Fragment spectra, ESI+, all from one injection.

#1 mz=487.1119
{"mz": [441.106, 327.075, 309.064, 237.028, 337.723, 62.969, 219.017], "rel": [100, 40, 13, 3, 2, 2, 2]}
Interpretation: Likely metal adduct ion. RT = 3.7 min

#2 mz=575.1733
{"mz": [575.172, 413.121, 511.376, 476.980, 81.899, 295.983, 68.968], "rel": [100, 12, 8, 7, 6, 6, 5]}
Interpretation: Tentative composition C26H32NaO13+. This scan alone may not settle the call. RT = 3.9 min

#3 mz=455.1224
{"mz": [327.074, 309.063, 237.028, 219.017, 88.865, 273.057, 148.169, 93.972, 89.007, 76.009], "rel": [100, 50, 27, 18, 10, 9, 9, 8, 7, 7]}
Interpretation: Mass differences fit C6H10O4 to 309.063. Tentative formulas, best first: C18H23N4O8S+, score 0.15. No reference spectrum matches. RT = 3.9 min

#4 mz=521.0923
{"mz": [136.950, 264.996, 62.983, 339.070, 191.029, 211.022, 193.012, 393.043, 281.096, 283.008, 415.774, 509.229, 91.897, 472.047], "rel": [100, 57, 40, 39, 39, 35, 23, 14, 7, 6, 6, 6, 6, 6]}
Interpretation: Composition C23H21O14+; not identified further. This scan alone may not settle the call. Much of the strong signal is not assigned to this ion. RT = 3.9 min

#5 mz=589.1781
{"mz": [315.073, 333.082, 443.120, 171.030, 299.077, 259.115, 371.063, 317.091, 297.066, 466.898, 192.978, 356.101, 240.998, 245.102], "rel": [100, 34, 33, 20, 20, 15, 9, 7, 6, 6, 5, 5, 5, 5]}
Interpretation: Mass differences fit C6H10O4 to 443.120. Tentative formulas, best first: C26H29N4O12+, score 0.09. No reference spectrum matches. RT = 3.9 min

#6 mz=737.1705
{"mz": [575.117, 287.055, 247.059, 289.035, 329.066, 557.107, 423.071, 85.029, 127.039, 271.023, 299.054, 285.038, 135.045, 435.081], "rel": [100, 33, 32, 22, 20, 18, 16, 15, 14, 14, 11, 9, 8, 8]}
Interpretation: Tentative composition C36H33O17+. RT = 4.0 min.
Peak formulas, by exact mass: 575.117 C30H23O12+ loss of C6H10O5 | 557.107 C30H21O11+ loss of C6H12O6 | 423.071 C22H15O9+ | 329.066 C17H13O7+ | 289.035 C14H9O7+ | 287.055 C15H11O6+ | 285.038 C15H9O6+ | 135.045 C8H7O2+ | 127.039 C6H7O3+ | 85.029 C4H5O2+
Structure candidates for C36H33O17 [M]+, most likely first: 0.43 OCC1OC(Oc2cc3c(O)cc(O)c(C4c5c(O)cc(O)cc5OC(c5ccc(O)c(O)c5)C4O)c3[o+]c2-c2ccc(O)c(O)c2)C(O)C(O)C1O | 0.57 not listed

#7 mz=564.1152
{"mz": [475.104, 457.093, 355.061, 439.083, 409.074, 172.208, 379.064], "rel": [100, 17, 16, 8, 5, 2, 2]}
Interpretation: Tentative formulas, best first: C16H26N3O19+, score 0.14. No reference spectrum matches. RT = 4.5 min

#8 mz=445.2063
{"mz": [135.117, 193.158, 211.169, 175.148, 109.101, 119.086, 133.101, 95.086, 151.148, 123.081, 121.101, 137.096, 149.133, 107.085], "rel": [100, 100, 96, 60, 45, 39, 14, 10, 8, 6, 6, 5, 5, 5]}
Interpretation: Tentative composition C21H33O10+. This ion alone may not settle the call. RT = 4.6 min.
Peak formulas, by exact mass: 211.169 C13H23O2+ | 193.158 C13H21O+ | 175.148 C13H19+ | 151.148 C11H19+ | 149.133 C11H17+ | 137.096 C9H13O+ | 135.117 C10H15+ | 133.101 C10H13+ | 123.081 C8H11O+ | 121.101 C9H13+ | 119.086 C9H11+ | 109.101 C8H13+ | 107.085 C8H11+ | 95.086 C7H11+

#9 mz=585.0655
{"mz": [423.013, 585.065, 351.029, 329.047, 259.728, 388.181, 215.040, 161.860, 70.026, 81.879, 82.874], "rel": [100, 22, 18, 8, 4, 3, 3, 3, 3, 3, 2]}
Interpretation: Mass differences fit C6H10O5 to 423.013. Tentative formulas, best first: C28H18NaO13+, score 0.08. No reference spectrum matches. RT = 4.7 min

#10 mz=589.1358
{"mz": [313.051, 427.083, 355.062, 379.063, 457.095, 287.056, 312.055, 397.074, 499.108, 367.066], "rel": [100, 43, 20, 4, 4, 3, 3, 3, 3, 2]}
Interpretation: Mass differences fit C6H10O5 to 427.083. Tentative formulas, best first: C26H32NaO10P2+, score 0.11. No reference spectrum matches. RT = 4.7 min

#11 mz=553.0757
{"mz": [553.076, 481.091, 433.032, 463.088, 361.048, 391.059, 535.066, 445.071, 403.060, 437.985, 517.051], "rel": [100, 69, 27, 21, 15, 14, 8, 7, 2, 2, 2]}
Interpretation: Mass differences fit H2O to 535.066. Tentative formulas, best first: C23H22O14P+, score 0.42. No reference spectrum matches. RT = 4.7 min

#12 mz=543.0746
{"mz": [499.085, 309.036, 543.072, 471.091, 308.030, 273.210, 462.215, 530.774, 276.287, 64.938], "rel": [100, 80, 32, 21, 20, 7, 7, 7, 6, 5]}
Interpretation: Tentative composition C23H20NaO14+. RT = 4.8 min.
Peak formulas, by exact mass: 543.072 precursor | 499.085 C22H20NaO12+ loss of CO2 | 309.036 C15H10NaO6+ | 308.030 C15H9NaO6+•

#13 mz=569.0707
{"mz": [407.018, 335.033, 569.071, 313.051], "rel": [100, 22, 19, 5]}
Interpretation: Mass differences fit C6H10O5 to 407.018. Tentative formulas, best first: C30H17O12+, score 0.45. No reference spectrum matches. RT = 4.8 min

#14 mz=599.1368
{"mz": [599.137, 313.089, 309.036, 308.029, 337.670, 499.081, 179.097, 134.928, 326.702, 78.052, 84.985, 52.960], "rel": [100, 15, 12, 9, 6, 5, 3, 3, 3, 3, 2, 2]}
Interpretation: Likely formula C27H28O14 ([M+Na]+, ion C27H28NaO14+). This scan alone may not settle the call. RT = 6.1 min.
Peak formulas, by exact mass: 599.137 precursor | 313.089 C12H18NaO8+ | 309.036 C15H10NaO6+ | 308.029 C15H9NaO6+•

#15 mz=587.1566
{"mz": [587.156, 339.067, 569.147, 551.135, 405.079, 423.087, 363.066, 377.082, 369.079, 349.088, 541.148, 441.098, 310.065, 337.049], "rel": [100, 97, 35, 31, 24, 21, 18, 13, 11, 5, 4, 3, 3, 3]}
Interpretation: Mass differences fit H2O to 569.147, 2 H2O to 551.135. Tentative formulas, best first: C24H31N2O13S+, score 0.13. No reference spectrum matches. RT = 6.4 min

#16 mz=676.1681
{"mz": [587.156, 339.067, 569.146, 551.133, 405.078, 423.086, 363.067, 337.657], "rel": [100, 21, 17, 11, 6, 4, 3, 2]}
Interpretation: Tentative formulas, best first: C34H30NO14+, score 0.19. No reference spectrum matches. RT = 6.4 min

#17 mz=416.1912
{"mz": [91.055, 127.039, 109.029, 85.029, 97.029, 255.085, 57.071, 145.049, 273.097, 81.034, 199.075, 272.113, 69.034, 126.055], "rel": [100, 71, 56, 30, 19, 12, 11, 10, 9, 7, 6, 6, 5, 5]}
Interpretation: Likely formula C19H26O9 ([M+NH4]+, ion C19H30NO9+). RT = 6.6 min.
Peak formulas, by exact mass: 273.097 C12H17O7+ loss of C7H13NO2 | 272.113 C12H18NO6+ loss of C7H12O3 | 255.085 C12H15O6+ loss of C7H15NO3 | 199.075 C13H11O2+ | 145.049 C6H9O4+ | 127.039 C6H7O3+ | 109.029 C6H5O2+ | 97.029 C5H5O2+ | 91.055 C7H7+ | 85.029 C4H5O2+ | 81.034 C5H5O+ | 69.034 C4H5O+ | 57.071 C4H9+

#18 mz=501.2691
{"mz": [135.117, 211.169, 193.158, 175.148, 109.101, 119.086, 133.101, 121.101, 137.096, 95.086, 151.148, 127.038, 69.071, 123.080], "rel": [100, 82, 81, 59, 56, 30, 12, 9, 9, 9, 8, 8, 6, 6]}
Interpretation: Tentative composition C25H41O10+. RT = 6.8 min.
Peak formulas, by exact mass: 211.169 C13H23O2+ | 193.158 C13H21O+ | 175.148 C13H19+ | 151.148 C11H19+ | 137.096 C9H13O+ | 135.117 C10H15+ | 133.101 C10H13+ | 127.038 C6H7O3+ | 123.080 C8H11O+ | 121.101 C9H13+ | 119.086 C9H11+ | 109.101 C8H13+ | 95.086 C7H11+ | 69.071 C5H9+

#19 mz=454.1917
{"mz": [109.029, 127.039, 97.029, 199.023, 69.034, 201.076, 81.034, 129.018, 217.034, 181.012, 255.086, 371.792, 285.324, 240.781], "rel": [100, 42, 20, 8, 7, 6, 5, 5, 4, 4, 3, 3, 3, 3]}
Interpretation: Likely formula C18H28O12 ([M+NH4]+, ion C18H32NO12+). RT = 7.0 min.
Peak formulas, by exact mass: 217.034 C8H9O7+ | 201.076 C9H13O5+ | 199.023 C8H7O6+ | 129.018 C5H5O4+ | 127.039 C6H7O3+ | 109.029 C6H5O2+ | 97.029 C5H5O2+ | 81.034 C5H5O+ | 69.034 C4H5O+

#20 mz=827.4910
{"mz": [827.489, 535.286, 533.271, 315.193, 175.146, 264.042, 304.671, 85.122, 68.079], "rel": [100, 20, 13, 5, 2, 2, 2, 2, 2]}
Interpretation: Tentative composition C45H72NaO12+. RT = 7.4 min.
Peak formulas, by exact mass: 827.489 precursor | 535.286 C27H44NaO9+ | 533.271 C27H42NaO9+ | 315.193 C18H28NaO3+
Structure candidates for C45H72O12 [M+Na]+, most likely first: 0.13 CCC=CCC1C(=O)C=CC1CCCCCCCC(=O)OCC(COC1OC(CO)C(O)C(O)C1O)OC(=O)CCCCCCCC1C=CC(=O)C1CCCCC (in silico) | 0.87 not listed

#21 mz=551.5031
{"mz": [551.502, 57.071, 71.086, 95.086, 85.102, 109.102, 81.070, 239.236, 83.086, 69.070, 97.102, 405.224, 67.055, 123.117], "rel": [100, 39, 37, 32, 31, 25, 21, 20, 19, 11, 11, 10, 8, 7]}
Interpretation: Tentative composition C35H67O4+. RT = 7.5 min.
Peak formulas, by exact mass: 551.502 precursor | 239.236 C16H31O+ | 123.117 C9H15+ | 109.102 C8H13+ | 97.102 C7H13+ | 95.086 C7H11+ | 85.102 C6H13+ | 83.086 C6H11+ | 81.070 C6H9+ | 71.086 C5H11+ | 69.070 C5H9+ | 67.055 C5H7+ | 57.071 C4H9+

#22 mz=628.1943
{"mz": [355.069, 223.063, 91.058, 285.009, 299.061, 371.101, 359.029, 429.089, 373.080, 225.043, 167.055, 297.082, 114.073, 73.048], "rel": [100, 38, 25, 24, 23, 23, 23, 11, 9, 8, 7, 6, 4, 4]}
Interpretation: Likely siloxane background ion. RT = 8.2 min

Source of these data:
Organism: Begonia
Instrument: Orbitrap Fusion
Material: flower
Setting: botanical garden, adult live plants
Title: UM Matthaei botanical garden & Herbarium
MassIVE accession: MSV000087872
